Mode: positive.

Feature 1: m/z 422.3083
107.085 / 382 C8H11+; 109.103 / 995; 111.083 / 220; 149.134 / 383 C11H17+; 155.107 / 330 C9H15O2+; 173.117 / 198 C9H17O3+; 195.137 / 224 C12H19O2+; 229.143 / 999 C12H21O4+; 269.172 / 388; 277.218 / 188 C18H29O2+
-> Tentatively the lipid MG 18:1;O3 (C21H40O7, [M+NH4]+). RT 280 s.

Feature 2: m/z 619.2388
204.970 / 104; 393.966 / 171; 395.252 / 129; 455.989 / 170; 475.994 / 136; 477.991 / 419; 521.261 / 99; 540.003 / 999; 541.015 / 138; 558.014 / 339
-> Best ion formula, uncertain: C26H45NNaO10S2+. What was isolated is the M+1 isotope of that ion. RT 348 s.

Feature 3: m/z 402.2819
105.070 / 81 C8H9+; 107.087 / 76; 109.103 / 84; 151.112 / 119 C10H15O+; 159.117 / 62 C12H15+; 165.126 / 72; 189.110 / 75; 275.198 / 70; 293.209 / 999 C18H29O3+; 294.213 / 181
-> Best ion formula, uncertain: C21H40NO6+. RT 366 s.

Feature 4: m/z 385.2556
91.054 / 69 C7H7+; 95.087 / 71; 107.083 / 158; 109.062 / 74; 133.102 / 82 C10H13+; 177.131 / 70; 223.131 / 57; 247.200 / 71; 293.212 / 999 C18H29O3+ loss of C3H8O3; 294.213 / 163
-> Best ion formula, uncertain: C21H37O6+. RT 367 s.

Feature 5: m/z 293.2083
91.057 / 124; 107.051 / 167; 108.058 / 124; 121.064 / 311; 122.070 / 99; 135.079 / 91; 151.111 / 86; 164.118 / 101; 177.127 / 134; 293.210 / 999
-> No formula scored well. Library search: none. RT 395 s.

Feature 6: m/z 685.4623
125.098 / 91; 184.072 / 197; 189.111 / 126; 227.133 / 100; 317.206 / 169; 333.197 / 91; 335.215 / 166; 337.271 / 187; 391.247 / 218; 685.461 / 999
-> No formula scored well. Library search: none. RT 530 s.

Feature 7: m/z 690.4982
177.109 / 145; 184.072 / 999 C9H12O4+•; 293.205 / 89; 335.220 / 140 C20H31O4+; 353.226 / 186; 409.230 / 102; 410.255 / 165; 687.485 / 463; 688.477 / 273; 690.507 / 633 precursor
-> Best ion formula, uncertain: C37H73NO8P+. RT 532 s.

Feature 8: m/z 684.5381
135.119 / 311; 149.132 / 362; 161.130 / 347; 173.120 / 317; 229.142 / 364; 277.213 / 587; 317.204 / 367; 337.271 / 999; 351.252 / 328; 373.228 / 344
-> Low-mass fragments fit 149.132 C11H17+. No formula scored well. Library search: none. RT 538 s.

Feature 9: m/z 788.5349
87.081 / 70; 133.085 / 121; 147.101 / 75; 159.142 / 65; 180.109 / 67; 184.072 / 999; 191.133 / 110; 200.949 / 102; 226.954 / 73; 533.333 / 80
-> Best ion formula, uncertain: C42H79NO10P+. This scan alone may not settle the call. RT 552 s.

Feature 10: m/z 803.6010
89.059 / 99; 133.087 / 107; 177.113 / 151; 184.073 / 999 C5H15NO4P+; 191.128 / 135; 209.120 / 67; 216.921 / 67; 219.156 / 109; 233.916 / 65; 394.880 / 105
-> Probably SM 42:7;O2, C47H83N2O6P, as [M+H]+. RT 553 s.

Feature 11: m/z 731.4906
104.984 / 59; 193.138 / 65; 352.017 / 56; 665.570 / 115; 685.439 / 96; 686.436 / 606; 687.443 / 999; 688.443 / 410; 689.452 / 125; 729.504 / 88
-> Mass differences fit C3H6 to 689.452, C2H7N to 686.436. No formula scored well. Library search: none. RT 724 s.

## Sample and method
Source: Mus musculus
MS platform: maXis 4G
Preparation in this study: Samples extracted with methanol-water (7:3) with sulfadimethoxine internal standard; reverse phase C18 LC-MS on a maXis qTOF, positive electrospray.
Extract: methanol-water (7:3)
Material: gallbladder
Treatment: vehicle
Study: Bile acids gavage experiment
Accession: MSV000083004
